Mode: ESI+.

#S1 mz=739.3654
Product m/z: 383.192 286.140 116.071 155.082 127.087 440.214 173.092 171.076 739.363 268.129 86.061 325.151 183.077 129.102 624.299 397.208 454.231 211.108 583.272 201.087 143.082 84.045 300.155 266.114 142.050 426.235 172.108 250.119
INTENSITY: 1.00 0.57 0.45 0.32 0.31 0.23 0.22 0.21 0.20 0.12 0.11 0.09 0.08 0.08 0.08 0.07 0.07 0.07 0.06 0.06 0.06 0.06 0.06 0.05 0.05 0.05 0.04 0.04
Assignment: Ion C32H51N8O12+, likely [M+H]+ of C32H50N8O12; structure open. (p = 0.80). RT = 147 s

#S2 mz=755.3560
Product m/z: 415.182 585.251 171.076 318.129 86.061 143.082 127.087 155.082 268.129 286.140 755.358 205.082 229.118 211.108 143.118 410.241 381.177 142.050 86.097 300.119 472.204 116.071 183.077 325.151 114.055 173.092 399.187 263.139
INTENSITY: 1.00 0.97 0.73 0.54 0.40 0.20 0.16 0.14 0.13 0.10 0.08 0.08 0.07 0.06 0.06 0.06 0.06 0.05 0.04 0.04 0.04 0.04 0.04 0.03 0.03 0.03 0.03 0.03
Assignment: Fragments with one fitting formula: 171.076 C7H11N2O3+, 155.082 C7H11N2O2+, 143.118 C7H15N2O+, 143.082 C6H11N2O2+, 127.087 C6H11N2O+, 86.061 C4H8NO+. Ranked ion formulas (unconfirmed): C31H55N4O17+ 0.24. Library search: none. RT = 145 s

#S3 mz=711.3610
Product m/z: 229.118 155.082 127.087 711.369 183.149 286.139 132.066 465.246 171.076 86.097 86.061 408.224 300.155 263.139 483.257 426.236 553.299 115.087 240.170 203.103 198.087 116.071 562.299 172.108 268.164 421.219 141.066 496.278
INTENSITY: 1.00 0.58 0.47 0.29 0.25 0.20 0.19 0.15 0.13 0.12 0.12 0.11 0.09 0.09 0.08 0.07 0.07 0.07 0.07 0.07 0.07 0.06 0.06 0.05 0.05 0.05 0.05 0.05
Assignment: Fragments with one fitting formula: 171.076 C7H11N2O3+, 155.082 C7H11N2O2+, 132.066 C5H10NO3+, 127.087 C6H11N2O+, 116.071 C5H10NO2+, 115.087 C5H11N2O+, 86.097 C5H12N+, 86.061 C4H8NO+. No formula scored well. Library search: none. RT = 145 s

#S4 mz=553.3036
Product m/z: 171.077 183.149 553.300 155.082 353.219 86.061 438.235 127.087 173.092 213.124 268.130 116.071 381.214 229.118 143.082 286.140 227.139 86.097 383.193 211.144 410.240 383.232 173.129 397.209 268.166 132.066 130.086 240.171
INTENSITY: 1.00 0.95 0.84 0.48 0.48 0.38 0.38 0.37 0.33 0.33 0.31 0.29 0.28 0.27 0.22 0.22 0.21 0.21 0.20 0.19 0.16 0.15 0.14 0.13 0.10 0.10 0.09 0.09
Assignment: Fragments with one fitting formula: 173.092 C7H13N2O3+, 171.077 C7H11N2O3+, 155.082 C7H11N2O2+, 143.082 C6H11N2O2+, 127.087 C6H11N2O+, 116.071 C5H10NO2+, 86.097 C5H12N+, 86.061 C4H8NO+. No formula scored well. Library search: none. RT = 151 s

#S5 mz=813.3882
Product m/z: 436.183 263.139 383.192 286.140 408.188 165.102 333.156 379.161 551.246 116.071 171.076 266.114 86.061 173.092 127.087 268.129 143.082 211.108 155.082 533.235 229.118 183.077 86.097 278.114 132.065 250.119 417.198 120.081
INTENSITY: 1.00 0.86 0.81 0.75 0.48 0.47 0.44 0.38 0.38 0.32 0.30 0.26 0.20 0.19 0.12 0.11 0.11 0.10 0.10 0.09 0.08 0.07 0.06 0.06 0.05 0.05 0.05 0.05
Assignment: Fragments with one fitting formula: 173.092 C7H13N2O3+, 171.076 C7H11N2O3+, 165.102 C9H13N2O+, 155.082 C7H11N2O2+, 143.082 C6H11N2O2+, 127.087 C6H11N2O+, 116.071 C5H10NO2+, 86.061 C4H8NO+. No formula scored well. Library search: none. RT = 147 s

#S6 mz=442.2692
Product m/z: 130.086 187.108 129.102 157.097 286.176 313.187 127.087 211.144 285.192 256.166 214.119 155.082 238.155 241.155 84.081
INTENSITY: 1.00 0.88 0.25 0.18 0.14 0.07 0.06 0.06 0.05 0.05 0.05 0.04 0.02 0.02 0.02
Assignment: Fragments with one fitting formula: 157.097 C7H13N2O2+, 130.086 C6H12NO2+, 129.102 C6H13N2O+, 127.087 C6H11N2O+. No formula scored well. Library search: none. RT = 149 s

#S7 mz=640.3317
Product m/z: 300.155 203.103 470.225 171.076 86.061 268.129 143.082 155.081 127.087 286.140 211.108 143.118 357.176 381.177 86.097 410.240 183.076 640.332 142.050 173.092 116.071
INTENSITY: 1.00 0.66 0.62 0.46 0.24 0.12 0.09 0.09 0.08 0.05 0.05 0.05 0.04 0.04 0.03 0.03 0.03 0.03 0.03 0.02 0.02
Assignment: Tentative composition C28H46N7O10+. (p = 0.58). RT = 145 s

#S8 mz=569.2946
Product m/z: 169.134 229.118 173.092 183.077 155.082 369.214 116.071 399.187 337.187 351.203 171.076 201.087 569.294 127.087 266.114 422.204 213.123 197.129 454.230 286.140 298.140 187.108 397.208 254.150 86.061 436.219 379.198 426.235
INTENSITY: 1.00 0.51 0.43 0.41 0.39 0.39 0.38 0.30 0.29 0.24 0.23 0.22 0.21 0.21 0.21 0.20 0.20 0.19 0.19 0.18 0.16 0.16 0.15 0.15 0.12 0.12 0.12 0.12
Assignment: Ion C25H41N6O9+, likely [M+H]+ of C25H40N6O9; structure open. (p = 0.84). RT = 148 s

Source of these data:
Sample origin: Alteromonas
Mass spectrometer: Q Exactive
Genotype: wild type
Medium: iron-supplemented medium
Method: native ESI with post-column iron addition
Extract: PPL SPE, acidified to pH 2
Study: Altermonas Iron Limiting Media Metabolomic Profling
